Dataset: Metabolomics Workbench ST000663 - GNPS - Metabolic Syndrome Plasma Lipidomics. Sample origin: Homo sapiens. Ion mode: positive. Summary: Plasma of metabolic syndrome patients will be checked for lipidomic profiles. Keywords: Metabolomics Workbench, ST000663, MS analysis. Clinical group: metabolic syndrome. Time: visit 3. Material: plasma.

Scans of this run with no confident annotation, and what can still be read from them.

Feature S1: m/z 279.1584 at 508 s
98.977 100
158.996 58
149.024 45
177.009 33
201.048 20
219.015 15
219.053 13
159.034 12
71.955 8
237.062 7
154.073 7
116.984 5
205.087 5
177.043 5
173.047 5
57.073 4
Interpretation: Likely calcium adduct ion: CaC10H27N2O4+.

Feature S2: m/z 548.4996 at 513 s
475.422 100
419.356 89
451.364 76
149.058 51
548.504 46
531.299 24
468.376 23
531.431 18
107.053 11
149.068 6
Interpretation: Best ion formula, uncertain: C35H66NO3+. A better scan would help confirm this. Much of the strong signal is not assigned to this ion.

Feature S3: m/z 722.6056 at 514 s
369.349 100 C27H45+
722.600 44
705.498 15
319.226 8 C20H31O3+
301.218 7 C20H29O2+
687.556 5
662.503 4
161.131 4
Interpretation: A weak lead: CE 20:4;O2, C47H76O4, [M+NH4]+. A better scan would help confirm this.
